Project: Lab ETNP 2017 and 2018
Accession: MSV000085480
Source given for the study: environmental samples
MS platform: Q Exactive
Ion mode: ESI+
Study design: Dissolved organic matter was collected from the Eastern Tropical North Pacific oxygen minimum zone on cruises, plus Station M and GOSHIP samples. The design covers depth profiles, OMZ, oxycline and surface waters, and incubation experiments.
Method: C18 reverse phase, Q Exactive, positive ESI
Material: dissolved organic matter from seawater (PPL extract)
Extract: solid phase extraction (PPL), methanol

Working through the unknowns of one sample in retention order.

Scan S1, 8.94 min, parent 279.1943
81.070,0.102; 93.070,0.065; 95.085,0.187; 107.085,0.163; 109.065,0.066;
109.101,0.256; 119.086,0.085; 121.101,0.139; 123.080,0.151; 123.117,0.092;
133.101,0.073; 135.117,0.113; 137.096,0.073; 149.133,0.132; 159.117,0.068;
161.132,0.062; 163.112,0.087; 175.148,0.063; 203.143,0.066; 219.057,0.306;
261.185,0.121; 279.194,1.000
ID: Small ions: 163.112 C11H15O+, 161.132 C12H17+, 159.117 C12H15+, 149.133 C11H17+, 135.117 C10H15+, 119.086 C9H11+, 109.101 C8H13+, 109.065 C7H9O+, 107.085 C8H11+, 95.085 C7H11+, 93.070 C7H9+, 81.070 C6H9+.

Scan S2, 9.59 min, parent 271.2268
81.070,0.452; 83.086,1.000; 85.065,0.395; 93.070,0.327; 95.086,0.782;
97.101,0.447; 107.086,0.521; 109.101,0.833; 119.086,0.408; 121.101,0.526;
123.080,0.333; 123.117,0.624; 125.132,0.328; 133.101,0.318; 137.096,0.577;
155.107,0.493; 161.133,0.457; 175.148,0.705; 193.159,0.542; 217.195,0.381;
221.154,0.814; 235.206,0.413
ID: Likely formula C16H30O3 ([M+H]+, ion C16H31O3+). Confidence 0.88.
Peak formulas, by exact mass: 235.206 C16H27O+ (loss of 2 H2O); 217.195 C16H25+ (loss of 3 H2O); 193.159 C13H21O+ (loss of C3H10O2); 175.148 C13H19+ (loss of C3H12O3); 155.107 C9H15O2+ (loss of C7H16O); 125.132 C9H17+ (loss of C7H14O3); 119.086 C9H11+ (loss of C7H20O3); 109.101 C8H13+ (loss of C8H18O3); 107.086 C8H11+ (loss of C8H20O3); 97.101 C7H13+ (loss of C9H18O3); 95.086 C7H11+ (loss of C9H20O3); 93.070 C7H9+ (loss of C9H22O3); 85.065 C5H9O+ (loss of C11H22O2); 83.086 C6H11+ (loss of C10H20O3); 81.070 C6H9+ (loss of C10H22O3)

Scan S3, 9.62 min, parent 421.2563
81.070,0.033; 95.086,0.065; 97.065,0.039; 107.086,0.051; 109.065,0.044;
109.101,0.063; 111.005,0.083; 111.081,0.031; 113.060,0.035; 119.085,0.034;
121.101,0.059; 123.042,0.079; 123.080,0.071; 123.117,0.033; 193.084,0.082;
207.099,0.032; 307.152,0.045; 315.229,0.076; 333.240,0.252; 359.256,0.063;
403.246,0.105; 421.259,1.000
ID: Losses from the precursor: H2O to 403.246. Small ions: 119.085 C9H11+, 113.060 C6H9O2+, 111.081 C7H11O+, 109.101 C8H13+, 109.065 C7H9O+, 107.086 C8H11+, 97.065 C6H9O+, 95.086 C7H11+, 81.070 C6H9+. Ranked ion formulas (unconfirmed): C22H38NaO6+ (100% of fragment height).

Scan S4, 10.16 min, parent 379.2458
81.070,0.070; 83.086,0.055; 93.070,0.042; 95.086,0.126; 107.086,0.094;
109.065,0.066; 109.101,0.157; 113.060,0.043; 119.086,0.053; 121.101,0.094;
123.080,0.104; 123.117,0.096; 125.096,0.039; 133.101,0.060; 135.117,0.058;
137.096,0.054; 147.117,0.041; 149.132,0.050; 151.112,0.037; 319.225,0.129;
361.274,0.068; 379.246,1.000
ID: Likely formula C20H36O5 ([M+Na]+, ion C20H36NaO5+). Confidence 0.82.
Peak formulas, by exact mass: 379.246 C20H36NaO5+ precursor; 319.225 C18H32NaO3+ (loss of C2H4O2); 151.112 C10H15O+; 149.132 C11H17+; 147.117 C11H15+; 135.117 C10H15+; 125.096 C8H13O+; 119.086 C9H11+; 113.060 C6H9O2+; 109.101 C8H13+; 109.065 C7H9O+; 107.086 C8H11+; 95.086 C7H11+; 93.070 C7H9+; 83.086 C6H11+; 81.070 C6H9+

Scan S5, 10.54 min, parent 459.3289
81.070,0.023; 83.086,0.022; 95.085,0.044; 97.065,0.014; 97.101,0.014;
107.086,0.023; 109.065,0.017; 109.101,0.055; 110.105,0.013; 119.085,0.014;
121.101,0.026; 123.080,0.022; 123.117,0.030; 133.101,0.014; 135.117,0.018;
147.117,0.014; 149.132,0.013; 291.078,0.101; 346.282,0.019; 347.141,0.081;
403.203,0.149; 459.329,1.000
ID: Small ions: 149.132 C11H17+, 147.117 C11H15+, 135.117 C10H15+, 119.085 C9H11+, 109.101 C8H13+, 109.065 C7H9O+, 107.086 C8H11+, 97.101 C7H13+, 97.065 C6H9O+, 95.085 C7H11+, 83.086 C6H11+, 81.070 C6H9+.

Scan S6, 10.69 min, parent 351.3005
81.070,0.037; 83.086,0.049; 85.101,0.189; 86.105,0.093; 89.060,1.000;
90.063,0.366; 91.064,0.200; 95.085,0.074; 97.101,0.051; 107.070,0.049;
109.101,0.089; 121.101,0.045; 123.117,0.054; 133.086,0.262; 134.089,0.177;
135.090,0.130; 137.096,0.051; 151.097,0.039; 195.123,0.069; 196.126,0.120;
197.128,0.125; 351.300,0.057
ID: Small ions: 109.101 C8H13+, 97.101 C7H13+, 95.085 C7H11+, 89.060 C4H9O2+, 85.101 C6H13+. Commonly read as 89.060 (polyethylene glycol unit), though other structures fit.

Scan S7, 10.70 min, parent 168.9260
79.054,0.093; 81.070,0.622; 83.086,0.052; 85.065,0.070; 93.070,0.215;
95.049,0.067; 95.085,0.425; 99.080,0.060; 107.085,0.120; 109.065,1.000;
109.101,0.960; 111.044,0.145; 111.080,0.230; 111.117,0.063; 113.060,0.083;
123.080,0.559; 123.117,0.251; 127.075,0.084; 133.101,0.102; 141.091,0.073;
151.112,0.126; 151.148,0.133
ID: No annotation.

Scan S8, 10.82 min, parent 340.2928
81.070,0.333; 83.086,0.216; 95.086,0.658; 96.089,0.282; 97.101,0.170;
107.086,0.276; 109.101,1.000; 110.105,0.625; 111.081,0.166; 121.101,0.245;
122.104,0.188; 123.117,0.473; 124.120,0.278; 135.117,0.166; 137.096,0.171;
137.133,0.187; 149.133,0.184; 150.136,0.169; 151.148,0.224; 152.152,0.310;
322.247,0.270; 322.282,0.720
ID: Probably MG 18:1, C21H40O4, as [M+H-H2O]+. What was isolated is the M+1 isotope of that ion. Confidence 0.81.
